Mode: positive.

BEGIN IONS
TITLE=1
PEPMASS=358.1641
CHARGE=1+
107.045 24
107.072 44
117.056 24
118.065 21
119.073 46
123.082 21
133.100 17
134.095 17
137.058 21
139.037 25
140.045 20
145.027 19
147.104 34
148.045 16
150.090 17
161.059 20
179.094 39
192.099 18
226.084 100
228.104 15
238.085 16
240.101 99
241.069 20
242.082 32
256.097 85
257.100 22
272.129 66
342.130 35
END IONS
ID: Best ion formula, uncertain: C20H24NO5+. Estimated probability 0.80. Retention time: 4.8 min.
Peak assignments: m/z 118.065 C8H8N+; m/z 134.095 C9H12N+; m/z 137.058 C8H9O2+; m/z 145.027 C9H5O2+; m/z 150.090 C9H12NO+; m/z 161.059 C10H9O2+; m/z 226.084 C14H12NO2+; m/z 238.085 C15H12NO2+; m/z 240.101 C15H14NO2+; m/z 242.082 C14H12NO3+; m/z 256.097 C15H14NO3+; m/z 272.129 C16H18NO3+ (loss of C4H6O2); m/z 342.130 C19H20NO5+ (loss of CH4)

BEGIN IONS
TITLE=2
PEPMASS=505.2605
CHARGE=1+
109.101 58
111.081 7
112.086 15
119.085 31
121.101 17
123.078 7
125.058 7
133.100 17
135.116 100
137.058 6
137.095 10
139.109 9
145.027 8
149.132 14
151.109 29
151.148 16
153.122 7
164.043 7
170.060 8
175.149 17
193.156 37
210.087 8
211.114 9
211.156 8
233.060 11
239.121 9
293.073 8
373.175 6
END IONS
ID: Best ion formula, uncertain: C24H41O11+. Estimated probability 0.57. Retention time: 4.9 min.
Peak assignments: m/z 109.101 C8H13+; m/z 111.081 C7H11O+; m/z 119.085 C9H11+; m/z 125.058 C7H9O2+; m/z 135.116 C10H15+; m/z 137.058 C8H9O2+; m/z 137.095 C9H13O+; m/z 145.027 C9H5O2+; m/z 149.132 C11H17+; m/z 151.148 C11H19+; m/z 175.149 C13H19+; m/z 233.060 C16H9O2+

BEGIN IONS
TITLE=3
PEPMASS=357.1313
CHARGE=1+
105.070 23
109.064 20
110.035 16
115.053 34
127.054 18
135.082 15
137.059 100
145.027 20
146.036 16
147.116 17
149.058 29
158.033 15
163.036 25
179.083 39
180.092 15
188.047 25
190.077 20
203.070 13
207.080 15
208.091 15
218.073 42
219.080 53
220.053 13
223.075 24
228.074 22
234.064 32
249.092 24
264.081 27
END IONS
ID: Low-mass fragments fit 127.054 C10H7+, 105.070 C8H9+. Candidate ion formulas, none certain: C18H22NaO6+, score 0.14. Retention time: 4.9 min.

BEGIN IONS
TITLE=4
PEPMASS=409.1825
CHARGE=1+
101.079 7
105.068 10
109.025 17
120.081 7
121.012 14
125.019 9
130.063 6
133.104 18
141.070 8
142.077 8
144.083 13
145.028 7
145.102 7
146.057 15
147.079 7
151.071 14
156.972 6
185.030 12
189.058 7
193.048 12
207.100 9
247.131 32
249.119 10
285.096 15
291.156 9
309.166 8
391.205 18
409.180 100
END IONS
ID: Mass differences fit C6H10O5 to 247.131. Low-mass fragments fit 145.102 C11H13+, 141.070 C11H9+, 120.081 C8H10N+. Often a marker: 120.081 (phenylalanine immonium); isomers are possible. Retention time: 5.0 min.

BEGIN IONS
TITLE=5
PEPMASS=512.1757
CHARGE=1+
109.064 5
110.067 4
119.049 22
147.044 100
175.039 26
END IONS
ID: Best ion formula, uncertain: C23H30NO12+. Estimated probability 0.76. Retention time: 5.0 min.
Peak assignments: m/z 109.064 C7H9O+; m/z 119.049 C8H7O+; m/z 147.044 C9H7O2+; m/z 175.039 C10H7O3+

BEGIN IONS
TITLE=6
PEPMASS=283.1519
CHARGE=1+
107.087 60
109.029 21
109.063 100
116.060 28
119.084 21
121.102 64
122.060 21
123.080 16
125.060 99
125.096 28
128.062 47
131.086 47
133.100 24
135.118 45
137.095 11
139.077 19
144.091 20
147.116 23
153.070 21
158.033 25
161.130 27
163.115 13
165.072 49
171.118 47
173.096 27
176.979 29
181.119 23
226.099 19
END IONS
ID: Best ion formula, uncertain: C15H23O5+. This scan alone may not settle the call. Retention time: 5.1 min.

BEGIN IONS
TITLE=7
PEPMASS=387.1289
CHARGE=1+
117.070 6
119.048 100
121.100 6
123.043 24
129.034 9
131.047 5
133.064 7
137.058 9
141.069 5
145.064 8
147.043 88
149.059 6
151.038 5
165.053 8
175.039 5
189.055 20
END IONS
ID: [M+H-H2O]+ of C17H24O11; a weak lead is gardenoside, COC(=O)C1=COC(OC2OC(CO)C(O)C(O)C2O)C2C1C=CC2(O)CO or something close to it. Class: Prenol lipids. Estimated probability 0.55. Retention time: 5.2 min.
Structure candidates for C17H24O11 [M+H-H2O]+, most likely first: gardenoside, COC(=O)C1=COC(OC2OC(CO)C(O)C(O)C2O)C2C1C=CC2(O)CO: 0.10; Theviridoside, COC(=O)C1=COC(OC2OC(CO)C(O)C(O)C2O)C2C(CO)=CCC12O: 0.04; not listed: 0.86
Peak assignments: m/z 117.070 C9H9+; m/z 119.048 C8H7O+; m/z 123.043 C7H7O2+; m/z 129.034 C9H5O+; m/z 133.064 C9H9O+; m/z 137.058 C8H9O2+; m/z 141.069 C11H9+; m/z 145.064 C10H9O+; m/z 147.043 C9H7O2+; m/z 149.059 C9H9O2+; m/z 151.038 C8H7O3+; m/z 165.053 C9H9O3+; m/z 175.039 C10H7O3+; m/z 189.055 C11H9O3+

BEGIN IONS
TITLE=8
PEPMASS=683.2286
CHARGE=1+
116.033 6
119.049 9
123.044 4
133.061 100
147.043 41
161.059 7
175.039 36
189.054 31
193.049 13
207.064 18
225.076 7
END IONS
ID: Low-mass fragments fit 116.033 C4H6NO3+. Candidate ion formulas, none certain: C30H39N2O16+, score 0.16. Retention time: 5.2 min.

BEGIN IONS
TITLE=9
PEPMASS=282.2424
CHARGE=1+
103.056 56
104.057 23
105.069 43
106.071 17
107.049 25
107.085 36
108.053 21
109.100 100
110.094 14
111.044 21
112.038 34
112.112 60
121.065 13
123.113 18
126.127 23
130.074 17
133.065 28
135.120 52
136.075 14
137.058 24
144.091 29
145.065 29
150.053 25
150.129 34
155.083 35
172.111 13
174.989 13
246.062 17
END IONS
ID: Best ion formula, uncertain: C17H32NO2+. Estimated probability 0.81. Retention time: 5.3 min.
Peak assignments: m/z 105.069 C8H9+; m/z 107.049 C7H7O+; m/z 107.085 C8H11+; m/z 109.100 C8H13+; m/z 111.044 C6H7O2+; m/z 112.038 C5H6NO2+; m/z 112.112 C7H14N+; m/z 121.065 C8H9O+; m/z 126.127 C8H16N+; m/z 133.065 C9H9O+; m/z 136.075 C8H10NO+; m/z 137.058 C8H9O2+

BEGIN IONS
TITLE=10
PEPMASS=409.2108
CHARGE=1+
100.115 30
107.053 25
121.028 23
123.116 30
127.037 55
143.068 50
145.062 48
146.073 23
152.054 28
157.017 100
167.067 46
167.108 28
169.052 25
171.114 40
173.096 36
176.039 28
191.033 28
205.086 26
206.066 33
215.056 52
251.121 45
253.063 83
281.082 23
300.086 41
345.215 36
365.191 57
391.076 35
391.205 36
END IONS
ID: Low-mass fragments fit 123.116 C9H15+. Retention time: 5.3 min.

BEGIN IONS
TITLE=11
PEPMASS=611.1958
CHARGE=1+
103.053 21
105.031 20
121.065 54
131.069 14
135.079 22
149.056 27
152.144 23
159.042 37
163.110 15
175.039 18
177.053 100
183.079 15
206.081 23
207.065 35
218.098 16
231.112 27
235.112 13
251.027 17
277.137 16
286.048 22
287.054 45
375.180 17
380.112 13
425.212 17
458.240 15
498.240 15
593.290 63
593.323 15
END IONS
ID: Best ion formula, uncertain: C28H35O15+. Another ion of the same compound would help confirm this. Estimated probability 0.62. Retention time: 5.3 min.
Peak assignments: m/z 103.053 C8H7+; m/z 121.065 C8H9O+; m/z 131.069 C6H11O3+; m/z 135.079 C9H11O+; m/z 175.039 C10H7O3+; m/z 177.053 C10H9O3+; m/z 183.079 C13H11O+; m/z 207.065 C11H11O4+; m/z 235.112 C17H15O+; m/z 287.054 C15H11O6+; m/z 375.180 C21H27O6+

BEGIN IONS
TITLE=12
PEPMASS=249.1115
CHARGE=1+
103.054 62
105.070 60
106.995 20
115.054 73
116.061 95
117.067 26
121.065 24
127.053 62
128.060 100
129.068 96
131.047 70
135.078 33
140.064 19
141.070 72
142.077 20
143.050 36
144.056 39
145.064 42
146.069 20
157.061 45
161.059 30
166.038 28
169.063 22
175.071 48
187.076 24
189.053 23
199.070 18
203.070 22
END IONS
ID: C14H17O4+; most likely C14H16O4 as [M+H]+. No structure assigned. Estimated probability 0.89. Retention time: 5.3 min.
Peak assignments: m/z 103.054 C8H7+; m/z 105.070 C8H9+; m/z 115.054 C9H7+; m/z 121.065 C8H9O+; m/z 127.053 C10H7+; m/z 129.068 C10H9+; m/z 131.047 C9H7O+; m/z 141.070 C11H9+; m/z 145.064 C10H9O+; m/z 161.059 C10H9O2+ (loss of C4H8O2); m/z 169.063 C12H9O+ (loss of C2H8O3); m/z 189.053 C11H9O3+ (loss of C3H8O); m/z 203.070 C12H11O3+ (loss of C2H6O)

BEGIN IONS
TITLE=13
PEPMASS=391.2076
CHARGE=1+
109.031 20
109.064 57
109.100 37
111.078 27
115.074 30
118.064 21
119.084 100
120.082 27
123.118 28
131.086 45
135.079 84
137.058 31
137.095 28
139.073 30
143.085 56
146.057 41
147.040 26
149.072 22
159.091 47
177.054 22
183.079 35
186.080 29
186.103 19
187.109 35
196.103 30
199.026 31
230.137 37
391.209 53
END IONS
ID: Low-mass fragments fit 131.086 C10H11+. Retention time: 5.3 min.

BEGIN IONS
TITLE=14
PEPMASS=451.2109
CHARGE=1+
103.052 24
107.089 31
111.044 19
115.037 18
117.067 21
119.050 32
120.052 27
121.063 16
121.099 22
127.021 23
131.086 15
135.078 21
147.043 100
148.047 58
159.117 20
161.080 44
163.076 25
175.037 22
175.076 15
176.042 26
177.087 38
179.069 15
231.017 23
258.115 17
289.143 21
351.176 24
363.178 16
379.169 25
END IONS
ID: Low-mass fragments fit 159.117 C12H15+, 131.086 C10H11+. Retention time: 5.4 min.

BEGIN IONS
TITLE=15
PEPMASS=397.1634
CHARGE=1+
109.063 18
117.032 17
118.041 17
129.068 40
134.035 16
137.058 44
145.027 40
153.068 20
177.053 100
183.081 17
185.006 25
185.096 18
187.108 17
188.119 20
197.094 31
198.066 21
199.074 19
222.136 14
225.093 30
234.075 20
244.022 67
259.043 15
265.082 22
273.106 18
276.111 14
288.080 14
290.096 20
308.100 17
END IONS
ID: Best ion formula, uncertain: C23H25O6+. Estimated probability 0.54. Retention time: 5.4 min.
Structure candidates for C23H24O6 [M+H]+, most likely first: COc1cc(C=CC(=O)C(C)(C)C(=O)C=Cc2ccc(O)c(OC)c2)ccc1O: 0.10; C=CCOc1cc(OC)c(C(=O)C=Cc2ccc(O)c(OC)c2)c(OCC=C)c1: 0.03; not listed: 0.87
Peak assignments: m/z 109.063 C7H9O+; m/z 117.032 C8H5O+; m/z 129.068 C10H9+; m/z 137.058 C8H9O2+; m/z 145.027 C9H5O2+; m/z 153.068 C12H9+; m/z 177.053 C10H9O3+; m/z 183.081 C13H11O+; m/z 185.006 C7H5O6+; m/z 185.096 C13H13O+; m/z 197.094 C14H13O+; m/z 199.074 C13H11O2+

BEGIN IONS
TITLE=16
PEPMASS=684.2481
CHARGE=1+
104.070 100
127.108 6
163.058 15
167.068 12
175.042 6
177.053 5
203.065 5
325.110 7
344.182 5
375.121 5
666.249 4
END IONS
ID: Low-mass fragments fit 104.070 C4H10NO2+. Candidate ion formulas, none certain: C29H43NNaO16+, score 0.08. Retention time: 5.4 min.

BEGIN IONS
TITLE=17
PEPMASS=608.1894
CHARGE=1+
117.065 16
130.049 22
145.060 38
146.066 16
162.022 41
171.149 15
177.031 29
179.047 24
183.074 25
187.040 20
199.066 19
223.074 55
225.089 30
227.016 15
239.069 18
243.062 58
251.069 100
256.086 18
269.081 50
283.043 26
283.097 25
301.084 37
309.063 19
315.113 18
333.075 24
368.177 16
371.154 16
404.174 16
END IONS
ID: Low-mass fragments fit 130.049 C5H8NO3+, 117.065 C4H9N2O2+. Retention time: 5.4 min.

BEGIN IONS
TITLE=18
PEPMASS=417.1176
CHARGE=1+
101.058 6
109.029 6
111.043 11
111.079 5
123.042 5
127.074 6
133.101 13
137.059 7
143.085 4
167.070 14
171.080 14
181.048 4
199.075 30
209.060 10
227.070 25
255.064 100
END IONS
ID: Likely Daidzin, O=c1c(-c2ccc(O)cc2)coc2cc(OC3OC(CO)C(O)C(O)C3O)ccc12 or a close isomer (C21H20O9, [M+H]+). Estimated probability 0.80. Retention time: 5.4 min.
Structure candidates for C21H20O9 [M+H]+, most likely first: Daidzin, O=c1c(-c2ccc(O)cc2)coc2cc(OC3OC(CO)C(O)C(O)C3O)ccc12: 0.29; not listed: 0.71
Peak assignments: m/z 101.058 C5H9O2+; m/z 109.029 C6H5O2+; m/z 111.043 C6H7O2+; m/z 111.079 C7H11O+; m/z 123.042 C7H7O2+; m/z 127.074 C7H11O2+; m/z 137.059 C8H9O2+; m/z 143.085 C11H11+; m/z 167.070 C9H11O3+; m/z 171.080 C12H11O+; m/z 181.048 C9H9O4+; m/z 199.075 C13H11O2+; m/z 209.060 C14H9O2+; m/z 227.070 C14H11O3+; m/z 255.064 C15H11O4+

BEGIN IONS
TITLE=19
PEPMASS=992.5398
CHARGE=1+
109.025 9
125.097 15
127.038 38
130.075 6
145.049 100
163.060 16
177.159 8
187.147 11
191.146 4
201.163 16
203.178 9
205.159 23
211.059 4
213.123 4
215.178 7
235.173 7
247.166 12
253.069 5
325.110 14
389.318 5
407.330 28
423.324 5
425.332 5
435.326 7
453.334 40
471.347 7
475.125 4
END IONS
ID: C48H82NO20+; most likely C48H78O20 as [M+NH4]+. No structure assigned. Class: Prenol lipids. Estimated probability 0.78. Retention time: 5.5 min.
Peak assignments: m/z 125.097 C8H13O+; m/z 127.038 C6H7O3+; m/z 145.049 C6H9O4+; m/z 163.060 C6H11O5+; m/z 187.147 C14H19+; m/z 201.163 C15H21+; m/z 203.178 C15H23+; m/z 205.159 C14H21O+; m/z 211.059 C10H11O5+; m/z 215.178 C16H23+; m/z 247.166 C16H23O2+; m/z 253.069 C12H13O6+; m/z 325.110 C12H21O10+; m/z 389.318 C29H41+; m/z 407.330 C29H43O+; m/z 423.324 C29H43O2+; m/z 435.326 C30H43O2+; m/z 453.334 C30H45O3+; m/z 471.347 C30H47O4+

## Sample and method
Organism or sample type: Oldenlandia diffusa
Mass spectrometer: 6545 Q-TOF LC/MS
Preparation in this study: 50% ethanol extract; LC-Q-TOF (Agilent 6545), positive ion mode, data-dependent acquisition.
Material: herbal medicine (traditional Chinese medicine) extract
Extract: 50% ethanol
Title: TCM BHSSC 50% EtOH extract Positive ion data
Keywords: TCM, 50% EtOH extract
